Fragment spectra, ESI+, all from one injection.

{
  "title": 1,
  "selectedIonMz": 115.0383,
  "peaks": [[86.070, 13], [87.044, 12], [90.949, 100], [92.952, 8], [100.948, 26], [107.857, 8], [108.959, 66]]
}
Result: Likely inorganic or metal-containing ion. This scan alone may not settle the call. tR 1.9 min.

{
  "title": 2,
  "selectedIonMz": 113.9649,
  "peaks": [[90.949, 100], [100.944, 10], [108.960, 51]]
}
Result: Reads as iron adduct ion (FeC2H4NO+). tR 2.1 min.

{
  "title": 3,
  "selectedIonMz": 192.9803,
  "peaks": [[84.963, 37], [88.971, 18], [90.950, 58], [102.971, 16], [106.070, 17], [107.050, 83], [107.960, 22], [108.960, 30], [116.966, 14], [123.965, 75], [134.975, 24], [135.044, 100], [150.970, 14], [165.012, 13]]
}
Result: Likely inorganic or metal-containing ion. This scan alone may not settle the call. tR 2.2 min.

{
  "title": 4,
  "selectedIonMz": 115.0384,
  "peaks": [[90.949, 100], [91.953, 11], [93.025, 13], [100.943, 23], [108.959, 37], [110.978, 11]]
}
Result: Likely inorganic or metal-containing ion. tR 2.2 min.

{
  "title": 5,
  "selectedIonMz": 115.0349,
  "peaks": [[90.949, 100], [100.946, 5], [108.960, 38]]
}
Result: Likely inorganic or metal-containing ion. This scan alone may not settle the call. tR 2.3 min.

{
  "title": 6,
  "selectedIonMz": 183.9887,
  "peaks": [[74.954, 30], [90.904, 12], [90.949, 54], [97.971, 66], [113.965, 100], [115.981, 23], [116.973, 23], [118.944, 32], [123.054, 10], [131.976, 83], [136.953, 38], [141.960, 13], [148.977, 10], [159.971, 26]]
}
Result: Likely inorganic or metal-containing ion. tR 2.4 min.

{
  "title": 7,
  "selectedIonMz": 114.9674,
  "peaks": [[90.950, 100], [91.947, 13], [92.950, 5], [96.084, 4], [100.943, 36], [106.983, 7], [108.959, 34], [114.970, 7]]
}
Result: Likely inorganic or metal-containing ion. tR 2.4 min.

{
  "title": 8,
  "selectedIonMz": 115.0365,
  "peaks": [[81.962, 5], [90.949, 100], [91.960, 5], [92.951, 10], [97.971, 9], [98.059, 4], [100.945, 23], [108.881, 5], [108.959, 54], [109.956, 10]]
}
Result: Likely inorganic or metal-containing ion. tR 2.6 min.

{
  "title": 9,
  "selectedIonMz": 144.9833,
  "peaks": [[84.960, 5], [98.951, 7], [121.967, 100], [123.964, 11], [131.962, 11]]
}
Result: Likely inorganic or metal-containing ion. tR 2.7 min.

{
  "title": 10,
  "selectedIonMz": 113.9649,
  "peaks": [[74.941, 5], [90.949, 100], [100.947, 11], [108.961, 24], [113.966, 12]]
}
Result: Reads as iron adduct ion (FeC2H4NO+). This scan alone may not settle the call. tR 2.7 min.

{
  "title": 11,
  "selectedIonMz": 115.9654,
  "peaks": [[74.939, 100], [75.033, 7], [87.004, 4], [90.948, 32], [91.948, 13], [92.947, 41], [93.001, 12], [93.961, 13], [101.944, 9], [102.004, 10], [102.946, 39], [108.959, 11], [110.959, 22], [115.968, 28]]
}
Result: Likely inorganic or metal-containing ion. tR 3.0 min.

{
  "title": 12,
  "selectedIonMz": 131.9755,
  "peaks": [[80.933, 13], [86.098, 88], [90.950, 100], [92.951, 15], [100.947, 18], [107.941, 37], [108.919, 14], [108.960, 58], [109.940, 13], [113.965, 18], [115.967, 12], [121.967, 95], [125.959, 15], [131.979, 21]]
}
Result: Likely inorganic or metal-containing ion. tR 3.0 min.

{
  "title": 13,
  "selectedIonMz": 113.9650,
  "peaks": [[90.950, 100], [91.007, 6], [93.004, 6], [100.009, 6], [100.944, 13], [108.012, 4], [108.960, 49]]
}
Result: Reads as iron adduct ion (FeC2H4NO+). tR 3.1 min.

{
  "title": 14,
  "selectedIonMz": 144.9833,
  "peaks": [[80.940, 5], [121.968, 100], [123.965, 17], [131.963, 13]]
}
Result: Likely inorganic or metal-containing ion. tR 3.1 min.

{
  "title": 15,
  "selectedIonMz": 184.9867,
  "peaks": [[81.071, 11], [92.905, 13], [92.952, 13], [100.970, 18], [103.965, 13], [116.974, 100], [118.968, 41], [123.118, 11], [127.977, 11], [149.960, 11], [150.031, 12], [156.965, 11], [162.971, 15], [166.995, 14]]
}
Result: Likely inorganic or metal-containing ion. This scan alone may not settle the call. tR 3.1 min.

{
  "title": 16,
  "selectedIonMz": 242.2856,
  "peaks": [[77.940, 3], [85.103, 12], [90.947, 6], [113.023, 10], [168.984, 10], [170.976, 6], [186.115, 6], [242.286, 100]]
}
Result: Tentative composition C16H36N+. tR 3.2 min.

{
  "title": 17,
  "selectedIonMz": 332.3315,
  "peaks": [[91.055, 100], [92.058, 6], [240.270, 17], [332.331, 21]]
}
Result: [M]+ of C23H42N; probably Benzyl-dimethyl-tetradecylammonium, CCCCCCCCCCCCCC[N+](C)(C)Cc1ccccc1 or a near isomer. Likely class: Benzene and substituted derivatives. tR 3.2 min.
Candidates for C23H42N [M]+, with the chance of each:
  Benzyl-dimethyl-tetradecylammonium, CCCCCCCCCCCCCC[N+](C)(C)Cc1ccccc1 0.79
  not listed 0.21

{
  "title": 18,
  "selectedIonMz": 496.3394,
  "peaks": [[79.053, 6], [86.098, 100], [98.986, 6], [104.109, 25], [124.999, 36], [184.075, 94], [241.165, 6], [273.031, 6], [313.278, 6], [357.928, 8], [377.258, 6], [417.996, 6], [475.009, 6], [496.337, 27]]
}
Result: Ion formula C24H51NO7P+; adduct and structure open. Likely class: Glycerophospholipids. tR 3.2 min.

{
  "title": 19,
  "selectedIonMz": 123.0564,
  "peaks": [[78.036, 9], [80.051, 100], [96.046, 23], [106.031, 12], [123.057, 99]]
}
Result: Likely Nicotinamide, NC(=O)c1cccnc1 (C6H6N2O, [M+H]+). Likely class: Pyridines and derivatives. This scan alone may not settle the call. tR 3.4 min.
Candidates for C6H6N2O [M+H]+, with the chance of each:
  Nicotinamide, NC(=O)c1cccnc1 0.84
  not listed 0.16

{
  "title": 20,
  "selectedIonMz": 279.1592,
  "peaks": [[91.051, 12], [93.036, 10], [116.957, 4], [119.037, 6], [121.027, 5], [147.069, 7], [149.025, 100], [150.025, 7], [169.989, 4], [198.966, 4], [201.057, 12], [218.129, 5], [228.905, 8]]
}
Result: Ion formula C16H23O4+; adduct and structure open. Some main peaks are unassigned, so the spectrum may be mixed. tR 3.5 min.

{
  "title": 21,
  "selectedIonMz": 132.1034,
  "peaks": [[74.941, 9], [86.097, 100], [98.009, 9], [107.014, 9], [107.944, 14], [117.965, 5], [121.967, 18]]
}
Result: [M+H]+ of C6H13NO2; a weak lead is Leucine, CC(C)CC(N)C(=O)O or something close to it. Likely class: Carboxylic acids and derivatives. This scan alone may not settle the call. tR 3.5 min.
Candidates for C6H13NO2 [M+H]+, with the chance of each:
  Leucine, CC(C)CC(N)C(=O)O 0.63
  Isoleucine, CCC(C)C(N)C(=O)O 0.04
  not listed 0.33

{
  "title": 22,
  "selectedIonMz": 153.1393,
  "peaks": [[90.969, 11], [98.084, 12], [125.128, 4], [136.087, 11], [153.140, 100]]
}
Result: Tentative composition C9H17N2+. tR 3.6 min.

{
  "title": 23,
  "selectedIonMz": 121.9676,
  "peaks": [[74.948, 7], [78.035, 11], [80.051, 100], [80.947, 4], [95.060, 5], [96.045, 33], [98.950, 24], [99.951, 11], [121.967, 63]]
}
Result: Likely inorganic or metal-containing ion. This scan alone may not settle the call. tR 3.7 min.

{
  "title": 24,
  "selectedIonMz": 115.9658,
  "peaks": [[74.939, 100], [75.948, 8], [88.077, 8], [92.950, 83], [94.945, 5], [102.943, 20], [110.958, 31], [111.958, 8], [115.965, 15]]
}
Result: Likely inorganic or metal-containing ion. tR 3.7 min.

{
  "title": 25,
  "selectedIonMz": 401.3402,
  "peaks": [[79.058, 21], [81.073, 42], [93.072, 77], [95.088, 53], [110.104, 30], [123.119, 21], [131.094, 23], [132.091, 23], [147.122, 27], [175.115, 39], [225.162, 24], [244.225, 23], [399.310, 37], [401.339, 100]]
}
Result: Tentative composition C27H45O2+. Some main peaks are unassigned, so the spectrum may be mixed. tR 3.8 min.

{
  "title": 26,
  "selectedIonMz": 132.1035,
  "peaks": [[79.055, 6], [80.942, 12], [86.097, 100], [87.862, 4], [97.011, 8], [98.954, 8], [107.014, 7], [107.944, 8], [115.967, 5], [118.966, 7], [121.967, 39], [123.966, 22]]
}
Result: Tentative composition C6H14NO2+. This scan alone may not settle the call. tR 3.9 min.
Candidates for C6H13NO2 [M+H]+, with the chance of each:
  Leucine, CC(C)CC(N)C(=O)O 0.26
  not listed 0.74

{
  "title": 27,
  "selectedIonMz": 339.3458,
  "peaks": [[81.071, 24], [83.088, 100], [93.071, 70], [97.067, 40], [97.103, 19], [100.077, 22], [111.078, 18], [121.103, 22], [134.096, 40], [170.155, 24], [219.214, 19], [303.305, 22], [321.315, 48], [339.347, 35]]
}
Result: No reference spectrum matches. Formula: undetermined. tR 3.9 min.

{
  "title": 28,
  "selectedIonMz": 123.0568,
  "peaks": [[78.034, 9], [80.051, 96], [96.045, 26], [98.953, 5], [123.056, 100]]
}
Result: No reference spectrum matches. Formula: undetermined. Precursor loses HNCO to 80.051. tR 4.0 min.

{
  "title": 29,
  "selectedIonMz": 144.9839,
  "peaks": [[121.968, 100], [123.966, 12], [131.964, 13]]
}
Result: Tentative composition C5H2N2NaS+. This scan alone may not settle the call. Some main peaks are unassigned, so the spectrum may be mixed. tR 4.1 min.

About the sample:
Mass spectrometer: maXis
Run type: pooled QC
Dataset: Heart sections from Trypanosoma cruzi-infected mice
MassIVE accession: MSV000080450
